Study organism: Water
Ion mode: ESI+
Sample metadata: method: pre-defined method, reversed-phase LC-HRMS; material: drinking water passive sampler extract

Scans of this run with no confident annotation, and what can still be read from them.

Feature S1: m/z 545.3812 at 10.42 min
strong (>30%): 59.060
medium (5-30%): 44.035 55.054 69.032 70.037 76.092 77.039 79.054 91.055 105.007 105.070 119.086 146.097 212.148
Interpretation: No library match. No formula scored well. Small ions: 119.086 C9H11+, 105.070 C8H9+, 91.055 C7H7+, 79.054 C6H7+, 77.039 C6H5+, 59.060 C2H7N2+, 55.054 C4H7+.

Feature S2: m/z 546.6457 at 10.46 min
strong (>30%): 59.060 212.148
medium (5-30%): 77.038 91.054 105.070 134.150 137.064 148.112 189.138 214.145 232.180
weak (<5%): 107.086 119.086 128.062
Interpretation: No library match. No formula scored well. Small ions: 148.112 C10H14N+, 105.070 C8H9+, 91.054 C7H7+, 77.038 C6H5+, 59.060 C2H7N2+.

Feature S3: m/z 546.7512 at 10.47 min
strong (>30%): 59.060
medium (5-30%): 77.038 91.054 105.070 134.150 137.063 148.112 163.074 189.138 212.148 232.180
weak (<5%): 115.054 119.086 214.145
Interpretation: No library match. No formula scored well. Small ions: 148.112 C10H14N+, 105.070 C8H9+, 91.054 C7H7+, 77.038 C6H5+, 59.060 C2H7N2+.

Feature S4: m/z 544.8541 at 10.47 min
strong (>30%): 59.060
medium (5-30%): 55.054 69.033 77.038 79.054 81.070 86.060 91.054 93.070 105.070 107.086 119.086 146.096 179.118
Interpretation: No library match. No formula scored well. Small ions: 119.086 C9H11+, 107.086 C8H11+, 105.070 C8H9+, 93.070 C7H9+, 91.054 C7H7+, 86.060 C4H8NO+, 81.070 C6H9+, 79.054 C6H7+, 77.038 C6H5+, 69.033 C4H5O+, 59.060 C2H7N2+, 55.054 C4H7+.

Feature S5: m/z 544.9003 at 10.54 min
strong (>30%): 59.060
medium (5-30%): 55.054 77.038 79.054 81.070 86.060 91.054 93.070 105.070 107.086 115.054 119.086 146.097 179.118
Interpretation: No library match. No formula scored well. Small ions: 119.086 C9H11+, 115.054 C9H7+, 107.086 C8H11+, 105.070 C8H9+, 93.070 C7H9+, 91.054 C7H7+, 86.060 C4H8NO+, 81.070 C6H9+, 79.054 C6H7+, 77.038 C6H5+, 59.060 C2H7N2+, 55.054 C4H7+.

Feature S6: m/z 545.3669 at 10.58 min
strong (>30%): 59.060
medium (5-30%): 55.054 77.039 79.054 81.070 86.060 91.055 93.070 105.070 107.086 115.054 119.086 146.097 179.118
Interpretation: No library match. No formula scored well. Small ions: 119.086 C9H11+, 115.054 C9H7+, 107.086 C8H11+, 105.070 C8H9+, 93.070 C7H9+, 91.055 C7H7+, 86.060 C4H8NO+, 81.070 C6H9+, 79.054 C6H7+, 77.039 C6H5+, 59.060 C2H7N2+, 55.054 C4H7+.

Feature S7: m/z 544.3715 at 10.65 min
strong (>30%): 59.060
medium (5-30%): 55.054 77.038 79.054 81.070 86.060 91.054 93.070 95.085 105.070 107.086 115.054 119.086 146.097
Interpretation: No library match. No formula scored well. Small ions: 119.086 C9H11+, 115.054 C9H7+, 107.086 C8H11+, 105.070 C8H9+, 95.085 C7H11+, 93.070 C7H9+, 91.054 C7H7+, 86.060 C4H8NO+, 81.070 C6H9+, 79.054 C6H7+, 77.038 C6H5+, 59.060 C2H7N2+, 55.054 C4H7+.

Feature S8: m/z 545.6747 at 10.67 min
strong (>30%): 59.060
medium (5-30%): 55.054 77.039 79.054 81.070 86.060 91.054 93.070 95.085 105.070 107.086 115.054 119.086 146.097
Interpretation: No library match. No formula scored well. Small ions: 119.086 C9H11+, 115.054 C9H7+, 107.086 C8H11+, 105.070 C8H9+, 95.085 C7H11+, 93.070 C7H9+, 91.054 C7H7+, 86.060 C4H8NO+, 81.070 C6H9+, 79.054 C6H7+, 77.039 C6H5+, 59.060 C2H7N2+, 55.054 C4H7+.

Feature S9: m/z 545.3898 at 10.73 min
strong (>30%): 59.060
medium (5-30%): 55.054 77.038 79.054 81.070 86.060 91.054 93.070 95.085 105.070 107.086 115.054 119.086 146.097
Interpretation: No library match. Formula candidates: C27H53N4O7+ (score 0.33, explains 96%). Small ions: 119.086 C9H11+, 115.054 C9H7+, 107.086 C8H11+, 105.070 C8H9+, 95.085 C7H11+, 93.070 C7H9+, 91.054 C7H7+, 86.060 C4H8NO+, 81.070 C6H9+, 79.054 C6H7+, 77.038 C6H5+, 59.060 C2H7N2+, 55.054 C4H7+.

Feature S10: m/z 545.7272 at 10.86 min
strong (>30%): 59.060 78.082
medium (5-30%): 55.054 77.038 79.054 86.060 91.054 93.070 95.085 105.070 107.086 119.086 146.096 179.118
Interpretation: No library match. No formula scored well. Small ions: 119.086 C9H11+, 107.086 C8H11+, 105.070 C8H9+, 95.085 C7H11+, 93.070 C7H9+, 91.054 C7H7+, 86.060 C4H8NO+, 79.054 C6H7+, 77.038 C6H5+, 59.060 C2H7N2+, 55.054 C4H7+.

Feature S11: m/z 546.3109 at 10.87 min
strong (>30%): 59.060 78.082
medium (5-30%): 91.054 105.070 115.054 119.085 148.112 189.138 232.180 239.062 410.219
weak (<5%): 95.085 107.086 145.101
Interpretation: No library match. No formula scored well. Small ions: 148.112 C10H14N+, 119.085 C9H11+, 105.070 C8H9+, 91.054 C7H7+, 59.060 C2H7N2+.

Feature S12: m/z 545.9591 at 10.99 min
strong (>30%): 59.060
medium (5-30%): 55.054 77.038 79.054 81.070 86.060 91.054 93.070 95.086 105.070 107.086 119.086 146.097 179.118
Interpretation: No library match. No formula scored well. Small ions: 119.086 C9H11+, 107.086 C8H11+, 105.070 C8H9+, 95.086 C7H11+, 93.070 C7H9+, 91.054 C7H7+, 86.060 C4H8NO+, 81.070 C6H9+, 79.054 C6H7+, 77.038 C6H5+, 59.060 C2H7N2+, 55.054 C4H7+.

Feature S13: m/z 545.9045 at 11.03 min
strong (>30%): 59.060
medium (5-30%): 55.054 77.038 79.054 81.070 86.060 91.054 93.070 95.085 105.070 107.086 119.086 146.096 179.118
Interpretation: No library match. No formula scored well. Small ions: 119.086 C9H11+, 107.086 C8H11+, 105.070 C8H9+, 95.085 C7H11+, 93.070 C7H9+, 91.054 C7H7+, 86.060 C4H8NO+, 81.070 C6H9+, 79.054 C6H7+, 77.038 C6H5+, 59.060 C2H7N2+, 55.054 C4H7+.

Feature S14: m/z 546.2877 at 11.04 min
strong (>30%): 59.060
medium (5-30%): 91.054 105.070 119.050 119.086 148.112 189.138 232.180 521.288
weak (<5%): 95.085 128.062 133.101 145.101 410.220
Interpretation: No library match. No formula scored well. Small ions: 148.112 C10H14N+, 119.086 C9H11+, 105.070 C8H9+, 91.054 C7H7+, 59.060 C2H7N2+.

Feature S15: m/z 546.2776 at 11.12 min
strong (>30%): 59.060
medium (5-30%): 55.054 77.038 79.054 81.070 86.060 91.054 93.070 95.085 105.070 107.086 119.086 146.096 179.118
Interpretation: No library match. No formula scored well. Small ions: 119.086 C9H11+, 107.086 C8H11+, 105.070 C8H9+, 95.085 C7H11+, 93.070 C7H9+, 91.054 C7H7+, 86.060 C4H8NO+, 81.070 C6H9+, 79.054 C6H7+, 77.038 C6H5+, 59.060 C2H7N2+, 55.054 C4H7+.

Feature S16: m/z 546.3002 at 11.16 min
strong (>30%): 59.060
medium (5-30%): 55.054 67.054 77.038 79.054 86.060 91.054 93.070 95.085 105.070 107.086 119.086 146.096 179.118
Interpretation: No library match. No formula scored well. Small ions: 119.086 C9H11+, 107.086 C8H11+, 105.070 C8H9+, 95.085 C7H11+, 93.070 C7H9+, 91.054 C7H7+, 86.060 C4H8NO+, 79.054 C6H7+, 77.038 C6H5+, 67.054 C5H7+, 59.060 C2H7N2+, 55.054 C4H7+.

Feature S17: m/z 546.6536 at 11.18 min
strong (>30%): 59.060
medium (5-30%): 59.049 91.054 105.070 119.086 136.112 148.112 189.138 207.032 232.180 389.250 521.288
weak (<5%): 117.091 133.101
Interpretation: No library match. No formula scored well. Small ions: 148.112 C10H14N+, 136.112 C9H14N+, 119.086 C9H11+, 105.070 C8H9+, 91.054 C7H7+, 59.060 C2H7N2+, 59.049 C3H7O+.

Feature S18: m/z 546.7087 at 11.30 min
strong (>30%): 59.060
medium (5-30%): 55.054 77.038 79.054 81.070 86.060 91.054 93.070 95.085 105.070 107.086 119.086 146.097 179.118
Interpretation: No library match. No formula scored well. Small ions: 119.086 C9H11+, 107.086 C8H11+, 105.070 C8H9+, 95.085 C7H11+, 93.070 C7H9+, 91.054 C7H7+, 86.060 C4H8NO+, 81.070 C6H9+, 79.054 C6H7+, 77.038 C6H5+, 59.060 C2H7N2+, 55.054 C4H7+.

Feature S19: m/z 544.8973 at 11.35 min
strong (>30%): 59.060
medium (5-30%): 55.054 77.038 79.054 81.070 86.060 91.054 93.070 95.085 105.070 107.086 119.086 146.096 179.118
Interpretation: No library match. No formula scored well. Small ions: 119.086 C9H11+, 107.086 C8H11+, 105.070 C8H9+, 95.085 C7H11+, 93.070 C7H9+, 91.054 C7H7+, 86.060 C4H8NO+, 81.070 C6H9+, 79.054 C6H7+, 77.038 C6H5+, 59.060 C2H7N2+, 55.054 C4H7+.

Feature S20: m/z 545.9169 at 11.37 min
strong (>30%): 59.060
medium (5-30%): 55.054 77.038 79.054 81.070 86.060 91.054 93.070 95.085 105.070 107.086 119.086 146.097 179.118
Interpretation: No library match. No formula scored well. Small ions: 119.086 C9H11+, 107.086 C8H11+, 105.070 C8H9+, 95.085 C7H11+, 93.070 C7H9+, 91.054 C7H7+, 86.060 C4H8NO+, 81.070 C6H9+, 79.054 C6H7+, 77.038 C6H5+, 59.060 C2H7N2+, 55.054 C4H7+.

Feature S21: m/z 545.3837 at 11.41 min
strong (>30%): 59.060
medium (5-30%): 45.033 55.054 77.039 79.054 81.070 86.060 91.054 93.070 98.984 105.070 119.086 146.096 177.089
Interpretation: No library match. No formula scored well. Small ions: 119.086 C9H11+, 105.070 C8H9+, 93.070 C7H9+, 91.054 C7H7+, 86.060 C4H8NO+, 81.070 C6H9+, 79.054 C6H7+, 77.039 C6H5+, 59.060 C2H7N2+, 55.054 C4H7+, 45.033 C2H5O+.

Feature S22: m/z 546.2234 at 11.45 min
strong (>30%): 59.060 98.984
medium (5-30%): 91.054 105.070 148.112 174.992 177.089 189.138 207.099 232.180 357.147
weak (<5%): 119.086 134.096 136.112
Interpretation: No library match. No formula scored well. Small ions: 148.112 C10H14N+, 105.070 C8H9+, 91.054 C7H7+, 59.060 C2H7N2+.

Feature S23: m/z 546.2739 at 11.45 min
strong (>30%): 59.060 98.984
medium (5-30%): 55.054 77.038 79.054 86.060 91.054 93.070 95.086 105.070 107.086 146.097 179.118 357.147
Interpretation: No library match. Formula candidates: C21H41N5NaO10+ (score 0.19, explains 96%). Small ions: 107.086 C8H11+, 105.070 C8H9+, 95.086 C7H11+, 93.070 C7H9+, 91.054 C7H7+, 86.060 C4H8NO+, 79.054 C6H7+, 77.038 C6H5+, 59.060 C2H7N2+, 55.054 C4H7+.

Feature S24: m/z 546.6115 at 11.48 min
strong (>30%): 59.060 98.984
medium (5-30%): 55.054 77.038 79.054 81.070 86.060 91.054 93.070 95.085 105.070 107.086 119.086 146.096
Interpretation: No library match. No formula scored well. Small ions: 119.086 C9H11+, 107.086 C8H11+, 105.070 C8H9+, 95.085 C7H11+, 93.070 C7H9+, 91.054 C7H7+, 86.060 C4H8NO+, 81.070 C6H9+, 79.054 C6H7+, 77.038 C6H5+, 59.060 C2H7N2+, 55.054 C4H7+.

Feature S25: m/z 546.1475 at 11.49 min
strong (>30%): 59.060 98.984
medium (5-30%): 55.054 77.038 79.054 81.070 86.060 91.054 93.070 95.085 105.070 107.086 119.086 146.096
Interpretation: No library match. Formula candidates: C26H25N3NaO9+ (score 0.18, explains 97%). Small ions: 119.086 C9H11+, 107.086 C8H11+, 105.070 C8H9+, 95.085 C7H11+, 93.070 C7H9+, 91.054 C7H7+, 86.060 C4H8NO+, 81.070 C6H9+, 79.054 C6H7+, 77.038 C6H5+, 59.060 C2H7N2+, 55.054 C4H7+.

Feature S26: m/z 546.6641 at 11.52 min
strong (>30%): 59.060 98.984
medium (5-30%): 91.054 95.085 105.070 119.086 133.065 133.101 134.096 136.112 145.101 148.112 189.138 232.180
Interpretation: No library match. No formula scored well. Small ions: 148.112 C10H14N+, 145.101 C11H13+, 136.112 C9H14N+, 134.096 C9H12N+, 133.101 C10H13+, 119.086 C9H11+, 105.070 C8H9+, 95.085 C7H11+, 91.054 C7H7+, 59.060 C2H7N2+.

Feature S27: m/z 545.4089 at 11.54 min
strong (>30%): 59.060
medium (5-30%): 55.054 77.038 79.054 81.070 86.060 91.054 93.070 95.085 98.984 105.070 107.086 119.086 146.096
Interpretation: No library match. Formula candidates: C36H53N2O2+ (score 0.19, explains 94%). Small ions: 119.086 C9H11+, 107.086 C8H11+, 105.070 C8H9+, 95.085 C7H11+, 93.070 C7H9+, 91.054 C7H7+, 86.060 C4H8NO+, 81.070 C6H9+, 79.054 C6H7+, 77.038 C6H5+, 59.060 C2H7N2+, 55.054 C4H7+.

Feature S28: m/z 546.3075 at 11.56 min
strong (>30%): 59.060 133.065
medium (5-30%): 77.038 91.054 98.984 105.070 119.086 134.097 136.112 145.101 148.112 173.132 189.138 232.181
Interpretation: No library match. No formula scored well. Small ions: 173.132 C13H17+, 148.112 C10H14N+, 145.101 C11H13+, 136.112 C9H14N+, 134.097 C9H12N+, 119.086 C9H11+, 105.070 C8H9+, 91.054 C7H7+, 77.038 C6H5+, 59.060 C2H7N2+.

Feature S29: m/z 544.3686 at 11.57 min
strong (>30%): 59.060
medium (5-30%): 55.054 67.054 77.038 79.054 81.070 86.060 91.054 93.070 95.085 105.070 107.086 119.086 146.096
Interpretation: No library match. Formula candidates: C38H46N3+ (score 0.16, explains 92%). Small ions: 119.086 C9H11+, 107.086 C8H11+, 105.070 C8H9+, 95.085 C7H11+, 93.070 C7H9+, 91.054 C7H7+, 86.060 C4H8NO+, 81.070 C6H9+, 79.054 C6H7+, 77.038 C6H5+, 67.054 C5H7+, 59.060 C2H7N2+, 55.054 C4H7+.
